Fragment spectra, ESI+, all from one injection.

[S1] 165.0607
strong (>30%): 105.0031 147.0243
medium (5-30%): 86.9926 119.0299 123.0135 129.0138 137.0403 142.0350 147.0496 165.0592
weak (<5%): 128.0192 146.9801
Reads as magnesium adduct ion (MgC4H13O5+). (p = 0.69). Observed at 80 s.

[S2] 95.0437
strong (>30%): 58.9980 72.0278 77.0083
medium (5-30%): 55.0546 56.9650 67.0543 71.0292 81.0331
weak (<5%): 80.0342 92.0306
No formula scored well. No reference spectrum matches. Observed at 75 s.

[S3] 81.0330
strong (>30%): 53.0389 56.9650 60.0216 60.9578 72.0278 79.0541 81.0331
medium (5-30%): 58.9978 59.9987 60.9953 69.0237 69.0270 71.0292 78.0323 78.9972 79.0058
The ion is C5H5O+. This scan alone may not settle the call. Much of the strong signal is not assigned to this ion. Observed at 72 s.

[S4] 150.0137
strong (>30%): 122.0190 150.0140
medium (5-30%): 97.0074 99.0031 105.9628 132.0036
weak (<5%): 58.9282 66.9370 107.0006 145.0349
Precursor loses H2O to 132.0036, CO to 122.0190. No formula scored well. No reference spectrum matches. Observed at 72 s.

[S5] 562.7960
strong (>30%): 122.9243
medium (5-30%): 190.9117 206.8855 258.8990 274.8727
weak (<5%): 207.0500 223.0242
Likely inorganic or metal-containing ion. (p = 0.80). Observed at 86 s.

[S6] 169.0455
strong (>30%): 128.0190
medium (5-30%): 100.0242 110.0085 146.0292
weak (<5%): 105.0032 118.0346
Reads as magnesium adduct ion (MgC5H9N2O3+). (p = 0.93). Observed at 78 s.

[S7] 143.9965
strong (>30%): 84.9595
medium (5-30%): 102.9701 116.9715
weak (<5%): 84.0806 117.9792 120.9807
Likely inorganic or metal-containing ion. (p = 0.80). Observed at 82 s.

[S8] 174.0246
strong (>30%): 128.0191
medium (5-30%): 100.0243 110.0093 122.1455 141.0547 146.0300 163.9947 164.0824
Precursor loses CO to 146.0300, CH2O2 to 128.0191. No formula scored well. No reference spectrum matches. Observed at 79 s.

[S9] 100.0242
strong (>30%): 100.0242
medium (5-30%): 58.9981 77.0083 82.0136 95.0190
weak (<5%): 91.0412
Reads as magnesium adduct ion (MgC2H6NO2+). (p = 0.88). Observed at 86 s.

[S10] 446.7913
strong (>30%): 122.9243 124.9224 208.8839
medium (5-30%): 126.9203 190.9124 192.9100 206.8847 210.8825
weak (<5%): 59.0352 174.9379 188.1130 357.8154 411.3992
Likely inorganic or metal-containing ion. (p = 0.80). Observed at 88 s.

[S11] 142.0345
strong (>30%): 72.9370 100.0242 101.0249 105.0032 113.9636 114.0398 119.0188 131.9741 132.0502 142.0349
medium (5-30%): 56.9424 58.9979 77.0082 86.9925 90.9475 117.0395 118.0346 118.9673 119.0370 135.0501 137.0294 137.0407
Precursor loses CO to 114.0398, C2H2O to 100.0242. No formula scored well. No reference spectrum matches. Observed at 76 s.

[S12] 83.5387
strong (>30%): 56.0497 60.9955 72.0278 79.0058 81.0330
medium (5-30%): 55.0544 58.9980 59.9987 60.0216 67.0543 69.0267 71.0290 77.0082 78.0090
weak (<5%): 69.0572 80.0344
No formula scored well. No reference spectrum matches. Observed at 83 s.

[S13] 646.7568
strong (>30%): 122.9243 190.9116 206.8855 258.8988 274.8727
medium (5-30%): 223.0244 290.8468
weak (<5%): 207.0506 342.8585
Likely inorganic or metal-containing ion. (p = 0.80). Observed at 86 s.

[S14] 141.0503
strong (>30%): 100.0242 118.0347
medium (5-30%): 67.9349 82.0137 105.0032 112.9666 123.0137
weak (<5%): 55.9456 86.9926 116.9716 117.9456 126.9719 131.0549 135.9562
Reads as magnesium adduct ion (MgC4H9N2O2+). (p = 0.52). Observed at 73 s.

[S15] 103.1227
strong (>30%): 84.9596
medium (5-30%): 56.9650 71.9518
C5H15N2+; most likely C5H14N2 as [M+H]+. No structure assigned. Much of the strong signal is not assigned to this ion. Observed at 77 s.

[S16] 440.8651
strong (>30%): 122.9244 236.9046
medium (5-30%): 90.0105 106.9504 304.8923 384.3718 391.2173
Likely inorganic or metal-containing ion. (p = 0.80). Observed at 85 s.

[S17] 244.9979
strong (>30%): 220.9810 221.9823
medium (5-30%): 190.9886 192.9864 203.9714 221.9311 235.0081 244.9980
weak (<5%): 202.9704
Likely inorganic or metal-containing ion. (p = 0.80). Observed at 73 s.

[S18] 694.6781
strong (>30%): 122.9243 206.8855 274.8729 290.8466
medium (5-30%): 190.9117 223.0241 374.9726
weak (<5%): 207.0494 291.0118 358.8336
Likely inorganic or metal-containing ion. (p = 0.80). Observed at 87 s.

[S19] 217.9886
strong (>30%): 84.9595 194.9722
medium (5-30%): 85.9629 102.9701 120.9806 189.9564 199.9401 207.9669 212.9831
Likely inorganic or metal-containing ion. (p = 0.80). Observed at 82 s.

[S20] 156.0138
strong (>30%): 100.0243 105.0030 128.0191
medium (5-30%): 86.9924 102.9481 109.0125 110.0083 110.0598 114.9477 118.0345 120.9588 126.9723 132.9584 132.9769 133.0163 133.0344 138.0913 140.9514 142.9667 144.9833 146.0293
Reads as magnesium adduct ion (MgC4H6NO4+). This scan alone may not settle the call. (p = 0.93). Observed at 71 s.

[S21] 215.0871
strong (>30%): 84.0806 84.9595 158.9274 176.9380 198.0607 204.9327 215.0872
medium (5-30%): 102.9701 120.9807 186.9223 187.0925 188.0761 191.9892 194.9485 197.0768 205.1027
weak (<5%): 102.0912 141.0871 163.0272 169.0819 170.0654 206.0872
Precursor loses NH3 to 198.0607, H2O to 197.0768, HCN to 188.0761, CO to 187.0925. No formula scored well. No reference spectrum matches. Observed at 83 s.

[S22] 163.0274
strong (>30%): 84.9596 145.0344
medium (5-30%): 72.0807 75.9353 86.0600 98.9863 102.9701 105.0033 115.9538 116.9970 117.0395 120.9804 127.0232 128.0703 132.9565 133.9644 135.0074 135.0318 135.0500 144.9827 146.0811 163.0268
Likely inorganic or metal-containing ion. (p = 0.80). Observed at 80 s.

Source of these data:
Source: Homo sapiens
Method: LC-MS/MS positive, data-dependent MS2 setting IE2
Material: stool
Extract: wet
Treatment: omnivore diet
Project: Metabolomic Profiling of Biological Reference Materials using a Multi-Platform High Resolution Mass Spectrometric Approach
